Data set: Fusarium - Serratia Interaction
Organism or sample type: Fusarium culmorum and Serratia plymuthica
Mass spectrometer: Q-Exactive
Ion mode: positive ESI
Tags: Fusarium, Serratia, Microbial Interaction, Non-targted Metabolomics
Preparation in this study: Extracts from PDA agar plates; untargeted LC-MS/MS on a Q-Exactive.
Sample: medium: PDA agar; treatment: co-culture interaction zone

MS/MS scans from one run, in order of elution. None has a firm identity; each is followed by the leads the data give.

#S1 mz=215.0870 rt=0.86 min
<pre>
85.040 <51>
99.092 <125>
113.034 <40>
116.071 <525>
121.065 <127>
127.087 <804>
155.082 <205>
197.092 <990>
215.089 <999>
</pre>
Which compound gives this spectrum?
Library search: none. No formula scored well.

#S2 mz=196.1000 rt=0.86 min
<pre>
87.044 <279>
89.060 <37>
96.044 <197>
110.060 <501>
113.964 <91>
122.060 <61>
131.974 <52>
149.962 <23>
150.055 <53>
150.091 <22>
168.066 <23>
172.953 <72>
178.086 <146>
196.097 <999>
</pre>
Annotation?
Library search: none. Ranked ion formulas (unconfirmed): C7H18NO3S+, score 0.55. Top candidate: [M+H]+ of C7H17NO3S. If C7H18NO3S+: peaks explained: 110.060 C6H8NO+, 96.044 C5H6NO+, 89.060 C4H9O2+, 87.044 C4H7O2+.

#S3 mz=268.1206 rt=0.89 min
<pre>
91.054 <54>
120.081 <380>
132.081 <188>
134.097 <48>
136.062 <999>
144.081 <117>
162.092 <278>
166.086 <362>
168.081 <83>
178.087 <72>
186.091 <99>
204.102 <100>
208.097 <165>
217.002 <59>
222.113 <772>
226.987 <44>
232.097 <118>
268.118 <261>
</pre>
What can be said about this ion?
Ion C13H18NO5+, likely [M+H]+ of C13H17NO5; structure open.
Peaks: 91.054: C7H7+; 120.081: C8H10N+; 132.081: C9H10N+; 134.097: C9H12N+; 144.081: C10H10N+; 162.092: C10H12NO+; 166.086: C9H12NO2+; 168.081: C12H10N+; 178.087: C10H12NO2+; 186.091: C12H12NO+; 204.102: C12H14NO2+; 208.097: C11H14NO3+; 222.113: C12H16NO3+; 232.097: C13H14NO3+; 268.118: C13H18NO5+ precursor

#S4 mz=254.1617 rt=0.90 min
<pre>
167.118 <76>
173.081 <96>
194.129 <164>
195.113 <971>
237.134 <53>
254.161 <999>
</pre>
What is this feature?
[M+H]+ of C11H19N5O2; a weak lead is Verpacamide A, NC(N)=NCCCC1NC(=O)C2CCCN2C1=O or something close to it. Likely class: Carboxylic acids and derivatives.
Peaks: 167.118: C9H15N2O+; 194.129: C10H16N3O+; 195.113: C10H15N2O2+; 237.134: C11H17N4O2+; 254.161: C11H20N5O2+ precursor
Possible structures for C11H19N5O2 [M+H]+ (probability): Verpacamide A, NC(N)=NCCCC1NC(=O)C2CCCN2C1=O: 0.59; not listed: 0.41

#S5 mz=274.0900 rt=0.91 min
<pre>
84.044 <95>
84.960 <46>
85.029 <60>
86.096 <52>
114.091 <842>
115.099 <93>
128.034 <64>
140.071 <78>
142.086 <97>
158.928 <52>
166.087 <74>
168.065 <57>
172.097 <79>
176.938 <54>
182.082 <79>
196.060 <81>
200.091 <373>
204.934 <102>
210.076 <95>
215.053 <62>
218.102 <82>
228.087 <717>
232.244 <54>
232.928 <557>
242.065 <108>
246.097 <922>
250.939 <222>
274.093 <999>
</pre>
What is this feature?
Best ion formula, uncertain: C11H16NO7+.
Peaks: 84.044: C4H6NO+; 85.029: C4H5O2+; 86.096: C5H12N+; 114.091: C6H12NO+; 128.034: C5H6NO3+; 140.071: C7H10NO2+; 142.086: C7H12NO2+; 166.087: C9H12NO2+; 168.065: C8H10NO3+; 172.097: C8H14NO3+; 182.082: C9H12NO3+; 196.060: C9H10NO4+; 200.091: C9H14NO4+; 210.076: C10H12NO4+; 218.102: C9H16NO5+; 228.087: C10H14NO5+; 242.065: C10H12NO6+; 246.097: C10H16NO6+; 274.093: C11H16NO7+ precursor

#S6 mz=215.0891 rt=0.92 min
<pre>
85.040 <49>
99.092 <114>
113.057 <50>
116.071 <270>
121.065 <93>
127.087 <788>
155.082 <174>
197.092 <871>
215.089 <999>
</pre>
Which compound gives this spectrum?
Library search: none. No formula scored well. Fragments with one fitting formula: 99.092 C5H11N2+, 85.040 C3H5N2O+.

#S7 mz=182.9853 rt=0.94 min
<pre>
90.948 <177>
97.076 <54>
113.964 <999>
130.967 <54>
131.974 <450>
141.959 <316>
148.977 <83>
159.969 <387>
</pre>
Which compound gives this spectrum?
Reads as inorganic or metal-containing ion.

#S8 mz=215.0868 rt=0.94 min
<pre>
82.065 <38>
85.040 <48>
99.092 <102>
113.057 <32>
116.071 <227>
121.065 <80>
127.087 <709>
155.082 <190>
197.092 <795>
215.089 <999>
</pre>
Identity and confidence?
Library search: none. No formula scored well. Fragments with one fitting formula: 116.071 C5H10NO2+, 85.040 C3H5N2O+.
